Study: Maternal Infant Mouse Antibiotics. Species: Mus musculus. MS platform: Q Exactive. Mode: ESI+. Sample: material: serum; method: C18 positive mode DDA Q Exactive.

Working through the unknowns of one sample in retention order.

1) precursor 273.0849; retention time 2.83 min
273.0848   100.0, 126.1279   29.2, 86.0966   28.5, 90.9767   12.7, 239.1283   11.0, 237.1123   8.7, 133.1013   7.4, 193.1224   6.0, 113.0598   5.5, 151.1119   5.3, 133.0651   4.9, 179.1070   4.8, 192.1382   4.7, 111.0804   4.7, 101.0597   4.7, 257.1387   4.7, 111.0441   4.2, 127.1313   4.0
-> Ion formula C12H14N2NaO4+; adduct and structure open. This ion alone may not settle the call.

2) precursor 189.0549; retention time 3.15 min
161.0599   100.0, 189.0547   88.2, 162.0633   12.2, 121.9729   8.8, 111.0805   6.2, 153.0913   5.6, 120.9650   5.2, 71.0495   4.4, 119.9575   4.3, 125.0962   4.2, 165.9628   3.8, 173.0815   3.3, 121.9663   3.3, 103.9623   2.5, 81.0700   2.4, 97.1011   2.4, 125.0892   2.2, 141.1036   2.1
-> Losses from the precursor: CO to 161.0599. Fragments with one fitting formula: 111.0805 C7H11O+. Candidate ion formulas, none certain: C11H9O3+, score 0.41.

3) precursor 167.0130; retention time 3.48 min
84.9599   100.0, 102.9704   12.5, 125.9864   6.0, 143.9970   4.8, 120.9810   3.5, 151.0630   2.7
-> Likely inorganic or metal-containing ion.

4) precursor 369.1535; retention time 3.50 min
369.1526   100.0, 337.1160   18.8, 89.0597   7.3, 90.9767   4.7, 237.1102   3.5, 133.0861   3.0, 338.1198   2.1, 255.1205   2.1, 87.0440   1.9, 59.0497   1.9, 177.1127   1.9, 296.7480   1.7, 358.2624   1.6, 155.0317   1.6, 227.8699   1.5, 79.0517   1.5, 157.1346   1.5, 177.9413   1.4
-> Losses from the precursor: C5H8O4 to 237.1102. Best ion formula, uncertain: C16H26NaO8+. A better scan would help confirm this.

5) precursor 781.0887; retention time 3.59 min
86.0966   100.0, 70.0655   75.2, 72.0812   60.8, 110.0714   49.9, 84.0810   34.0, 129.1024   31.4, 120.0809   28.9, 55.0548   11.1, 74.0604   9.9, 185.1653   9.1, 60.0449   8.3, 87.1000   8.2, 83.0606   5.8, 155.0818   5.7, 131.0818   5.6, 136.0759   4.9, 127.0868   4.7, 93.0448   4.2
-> Fragments with one fitting formula: 129.1024 C6H13N2O+, 120.0809 C8H10N+, 110.0714 C5H8N3+, 86.0966 C5H12N+, 84.0810 C5H10N+, 72.0812 C4H10N+, 70.0655 C4H8N+, 55.0548 C4H7+.

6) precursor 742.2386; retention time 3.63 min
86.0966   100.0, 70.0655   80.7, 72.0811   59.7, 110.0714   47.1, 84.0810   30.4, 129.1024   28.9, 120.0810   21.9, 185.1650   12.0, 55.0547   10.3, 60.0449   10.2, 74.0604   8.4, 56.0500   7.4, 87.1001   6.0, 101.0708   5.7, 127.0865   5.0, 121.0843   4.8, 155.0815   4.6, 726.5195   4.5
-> Fragments with one fitting formula: 129.1024 C6H13N2O+, 120.0810 C8H10N+, 110.0714 C5H8N3+, 86.0966 C5H12N+, 84.0810 C5H10N+, 72.0811 C4H10N+, 70.0655 C4H8N+, 55.0547 C4H7+.

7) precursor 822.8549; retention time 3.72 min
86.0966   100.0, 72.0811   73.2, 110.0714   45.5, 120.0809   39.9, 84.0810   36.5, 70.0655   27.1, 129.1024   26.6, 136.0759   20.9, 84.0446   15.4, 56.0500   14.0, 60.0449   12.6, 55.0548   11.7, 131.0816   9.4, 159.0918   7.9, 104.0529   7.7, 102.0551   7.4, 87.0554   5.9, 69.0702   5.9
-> Fragments with one fitting formula: 136.0759 C8H10NO+, 129.1024 C6H13N2O+, 120.0809 C8H10N+, 110.0714 C5H8N3+, 86.0966 C5H12N+, 84.0810 C5H10N+, 72.0811 C4H10N+, 70.0655 C4H8N+.

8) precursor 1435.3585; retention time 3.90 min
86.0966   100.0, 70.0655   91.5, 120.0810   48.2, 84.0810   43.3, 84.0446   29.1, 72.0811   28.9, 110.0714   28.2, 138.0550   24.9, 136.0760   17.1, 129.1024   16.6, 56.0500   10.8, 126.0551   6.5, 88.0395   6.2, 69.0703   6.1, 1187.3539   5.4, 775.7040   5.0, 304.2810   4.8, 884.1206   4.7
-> Fragments with one fitting formula: 138.0550 C7H8NO2+, 120.0810 C8H10N+, 110.0714 C5H8N3+, 86.0966 C5H12N+, 84.0810 C5H10N+, 84.0446 C4H6NO+, 72.0811 C4H10N+, 70.0655 C4H8N+.

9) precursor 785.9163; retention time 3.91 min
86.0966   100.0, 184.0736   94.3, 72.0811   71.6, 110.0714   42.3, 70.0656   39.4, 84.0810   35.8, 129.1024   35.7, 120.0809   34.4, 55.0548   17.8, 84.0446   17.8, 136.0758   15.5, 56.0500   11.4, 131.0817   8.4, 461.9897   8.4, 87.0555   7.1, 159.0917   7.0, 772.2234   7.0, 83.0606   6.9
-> Fragments with one fitting formula: 129.1024 C6H13N2O+, 120.0809 C8H10N+, 110.0714 C5H8N3+, 86.0966 C5H12N+, 84.0810 C5H10N+, 72.0811 C4H10N+, 70.0656 C4H8N+, 55.0548 C4H7+.

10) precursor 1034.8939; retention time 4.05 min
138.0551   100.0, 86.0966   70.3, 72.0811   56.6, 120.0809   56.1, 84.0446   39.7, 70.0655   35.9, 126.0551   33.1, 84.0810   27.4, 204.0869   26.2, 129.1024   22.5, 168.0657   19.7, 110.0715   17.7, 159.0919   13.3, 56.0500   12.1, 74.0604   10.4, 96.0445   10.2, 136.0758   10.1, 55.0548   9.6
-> Fragments with one fitting formula: 138.0551 C7H8NO2+, 126.0551 C6H8NO2+, 120.0809 C8H10N+, 86.0966 C5H12N+, 84.0810 C5H10N+, 84.0446 C4H6NO+, 72.0811 C4H10N+, 70.0655 C4H8N+.

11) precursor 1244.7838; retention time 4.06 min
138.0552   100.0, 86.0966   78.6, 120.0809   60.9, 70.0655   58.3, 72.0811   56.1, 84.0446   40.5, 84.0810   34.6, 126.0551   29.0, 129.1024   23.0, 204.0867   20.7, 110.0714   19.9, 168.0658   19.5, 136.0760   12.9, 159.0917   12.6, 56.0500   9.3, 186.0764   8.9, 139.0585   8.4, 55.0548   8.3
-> Fragments: 138.0552 C7H8NO2+, 120.0809 C8H10N+, 86.0966 C5H12N+, 84.0446 C4H6NO+, 72.0811 C4H10N+, 70.0655 C4H8N+. Best ion formula, uncertain: C60H114N3O23+.
Structure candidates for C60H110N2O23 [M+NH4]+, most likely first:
  0.15 Gb4Cer d18:1/16:0, CCCCCCCCCCCCCC=CC(O)C(COC1OC(CO)C(OC2OC(CO)C(OC3OC(CO)C(O)C(OC4OC(CO)C(O)C(O)C4NC(C)=O)C3O)C(O)C2O)C(O)C1O)NC(=O)CCCCCCCCCCCCCCC
  0.85 other

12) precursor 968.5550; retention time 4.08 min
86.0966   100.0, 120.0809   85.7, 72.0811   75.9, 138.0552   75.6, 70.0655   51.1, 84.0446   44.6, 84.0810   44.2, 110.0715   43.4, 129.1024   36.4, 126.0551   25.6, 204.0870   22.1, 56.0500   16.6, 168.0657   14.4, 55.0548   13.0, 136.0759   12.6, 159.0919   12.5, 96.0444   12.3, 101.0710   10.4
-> Fragments with one fitting formula: 138.0552 C7H8NO2+, 120.0809 C8H10N+, 110.0715 C5H8N3+, 86.0966 C5H12N+, 84.0810 C5H10N+, 84.0446 C4H6NO+, 72.0811 C4H10N+, 70.0655 C4H8N+.

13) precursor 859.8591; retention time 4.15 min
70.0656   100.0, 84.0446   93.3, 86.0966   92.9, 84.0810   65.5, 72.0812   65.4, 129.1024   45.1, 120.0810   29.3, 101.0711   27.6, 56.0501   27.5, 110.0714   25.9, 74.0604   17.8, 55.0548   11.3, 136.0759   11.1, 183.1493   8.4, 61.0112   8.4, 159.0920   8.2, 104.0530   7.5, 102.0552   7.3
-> Fragments with one fitting formula: 129.1024 C6H13N2O+, 120.0810 C8H10N+, 101.0711 C4H9N2O+, 86.0966 C5H12N+, 84.0810 C5H10N+, 84.0446 C4H6NO+, 72.0812 C4H10N+, 70.0656 C4H8N+.

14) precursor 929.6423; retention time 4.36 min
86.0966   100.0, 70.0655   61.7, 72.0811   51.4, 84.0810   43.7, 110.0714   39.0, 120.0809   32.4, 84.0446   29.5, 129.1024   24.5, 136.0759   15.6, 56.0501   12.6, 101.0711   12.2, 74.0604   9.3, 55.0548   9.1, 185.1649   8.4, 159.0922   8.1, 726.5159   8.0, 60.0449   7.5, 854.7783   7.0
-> Fragments with one fitting formula: 129.1024 C6H13N2O+, 120.0809 C8H10N+, 110.0714 C5H8N3+, 86.0966 C5H12N+, 84.0810 C5H10N+, 84.0446 C4H6NO+, 72.0811 C4H10N+, 70.0655 C4H8N+.

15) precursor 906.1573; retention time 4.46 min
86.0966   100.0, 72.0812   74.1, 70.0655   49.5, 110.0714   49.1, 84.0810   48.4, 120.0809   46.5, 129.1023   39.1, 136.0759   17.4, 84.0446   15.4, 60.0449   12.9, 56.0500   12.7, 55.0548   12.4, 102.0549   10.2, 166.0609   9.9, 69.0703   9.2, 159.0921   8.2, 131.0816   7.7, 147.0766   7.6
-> Fragments with one fitting formula: 136.0759 C8H10NO+, 129.1023 C6H13N2O+, 120.0809 C8H10N+, 110.0714 C5H8N3+, 86.0966 C5H12N+, 84.0810 C5H10N+, 72.0812 C4H10N+, 70.0655 C4H8N+.

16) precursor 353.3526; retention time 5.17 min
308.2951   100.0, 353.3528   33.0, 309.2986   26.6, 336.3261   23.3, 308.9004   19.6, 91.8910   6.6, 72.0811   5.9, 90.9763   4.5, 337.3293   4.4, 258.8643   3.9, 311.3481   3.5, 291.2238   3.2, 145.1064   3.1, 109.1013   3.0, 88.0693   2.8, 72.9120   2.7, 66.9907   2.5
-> Losses from the precursor: NH3 to 336.3261, C2H7N to 308.2951. Candidate ion formulas, none certain: C22H45N2O+, score 0.86. If right, neutral C22H44N2O, [M+H]+. Assuming C22H45N2O+: fragments: 336.3261 C22H42NO+, 308.2951 C20H38NO+.

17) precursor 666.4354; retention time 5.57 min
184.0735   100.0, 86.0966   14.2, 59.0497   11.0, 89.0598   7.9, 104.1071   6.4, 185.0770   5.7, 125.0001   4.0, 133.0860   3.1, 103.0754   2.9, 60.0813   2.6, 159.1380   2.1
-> Fragments: 184.0735 C5H15NO4P+, 86.0966 C5H12N+. A weak lead: PC 25:1;O2, C33H64NO10P, [M+H]+.

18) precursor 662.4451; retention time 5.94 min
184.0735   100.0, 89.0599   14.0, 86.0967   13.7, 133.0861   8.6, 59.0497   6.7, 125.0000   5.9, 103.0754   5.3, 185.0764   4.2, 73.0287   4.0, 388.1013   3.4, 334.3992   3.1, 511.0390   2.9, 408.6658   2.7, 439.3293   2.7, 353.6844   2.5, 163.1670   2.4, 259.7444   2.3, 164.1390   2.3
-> Fragments with one fitting formula: 133.0861 C6H13O3+, 103.0754 C5H11O2+, 89.0599 C4H9O2+, 86.0967 C5H12N+, 59.0497 C3H7O+.

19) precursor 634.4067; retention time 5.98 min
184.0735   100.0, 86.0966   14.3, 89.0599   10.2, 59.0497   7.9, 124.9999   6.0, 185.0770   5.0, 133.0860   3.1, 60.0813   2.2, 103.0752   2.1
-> Fragments: 184.0735 C5H15NO4P+, 124.9999 C2H6O4P+, 86.0966 C5H12N+, 59.0497 C3H7O+. A weak lead: PC 24:2;O, C32H60NO9P, [M+H]+.

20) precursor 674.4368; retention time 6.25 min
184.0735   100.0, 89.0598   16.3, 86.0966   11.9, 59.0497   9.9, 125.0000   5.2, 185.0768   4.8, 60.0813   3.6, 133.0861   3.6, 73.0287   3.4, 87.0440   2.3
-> Fragments: 184.0735 C5H15NO4P+, 125.0000 C2H6O4P+, 86.0966 C5H12N+, 59.0497 C3H7O+. Best ion formula, uncertain: C35H65NO9P+. Likely class: Glycerophospholipids.

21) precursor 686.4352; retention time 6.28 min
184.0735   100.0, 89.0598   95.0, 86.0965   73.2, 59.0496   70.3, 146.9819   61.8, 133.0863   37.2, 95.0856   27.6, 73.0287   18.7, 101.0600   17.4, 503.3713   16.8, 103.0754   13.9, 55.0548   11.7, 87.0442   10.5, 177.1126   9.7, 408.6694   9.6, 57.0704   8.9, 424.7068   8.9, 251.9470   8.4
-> Best ion formula, uncertain: C34H66NNaO9P+. This ion alone may not settle the call.

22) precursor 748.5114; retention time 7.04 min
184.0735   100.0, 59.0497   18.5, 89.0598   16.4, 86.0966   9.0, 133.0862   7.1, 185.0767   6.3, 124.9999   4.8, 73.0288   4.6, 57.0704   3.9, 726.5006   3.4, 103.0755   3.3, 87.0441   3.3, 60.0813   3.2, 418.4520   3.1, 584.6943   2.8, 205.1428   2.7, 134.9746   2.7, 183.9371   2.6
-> Assigned ions: 184.0735 C5H15NO4P+, 59.0497 C3H7O+. Best ion formula, uncertain: C39H75NO10P+.

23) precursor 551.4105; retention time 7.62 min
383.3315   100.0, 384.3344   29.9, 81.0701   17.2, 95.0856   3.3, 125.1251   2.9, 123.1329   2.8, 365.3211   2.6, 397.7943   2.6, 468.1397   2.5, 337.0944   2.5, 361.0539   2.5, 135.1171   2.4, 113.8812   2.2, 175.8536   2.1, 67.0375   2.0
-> Fragment formulas: 383.3315 C27H43O+, 81.0701 C6H9+. Best ion formula, uncertain: C36H55O4+.

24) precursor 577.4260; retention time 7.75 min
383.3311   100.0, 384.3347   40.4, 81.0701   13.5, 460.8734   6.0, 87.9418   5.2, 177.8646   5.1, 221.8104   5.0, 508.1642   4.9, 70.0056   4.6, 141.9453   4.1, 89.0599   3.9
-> Fragment formulas: 383.3311 C27H43O+, 81.0701 C6H9+. Best ion formula, uncertain: C38H57O4+.

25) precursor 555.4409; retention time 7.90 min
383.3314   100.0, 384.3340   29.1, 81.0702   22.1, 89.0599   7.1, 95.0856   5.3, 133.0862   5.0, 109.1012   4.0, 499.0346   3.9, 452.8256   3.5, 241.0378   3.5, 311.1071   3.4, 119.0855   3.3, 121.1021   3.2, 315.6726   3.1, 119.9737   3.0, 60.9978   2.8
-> Peaks explained: 383.3314 C27H43O+, 81.0702 C6H9+. Best ion formula, uncertain: C36H59O4+.
Structure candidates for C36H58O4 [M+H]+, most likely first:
  0.13 CC(C)CCCC(C)C1CCC2C3C(=O)C=C4CC(OC(=O)CCCCCCCC=O)CCC4(C)C3CCC12C
  0.87 other

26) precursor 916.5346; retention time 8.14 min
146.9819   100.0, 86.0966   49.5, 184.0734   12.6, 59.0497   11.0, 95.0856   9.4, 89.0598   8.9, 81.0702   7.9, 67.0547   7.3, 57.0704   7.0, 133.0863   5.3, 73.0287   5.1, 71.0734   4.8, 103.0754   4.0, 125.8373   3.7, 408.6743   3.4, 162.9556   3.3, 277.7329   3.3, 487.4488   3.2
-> Fragments with one fitting formula: 133.0863 C6H13O3+, 95.0856 C7H11+, 89.0598 C4H9O2+, 86.0966 C5H12N+, 81.0702 C6H9+, 67.0547 C5H7+, 59.0497 C3H7O+, 57.0704 C4H9+.
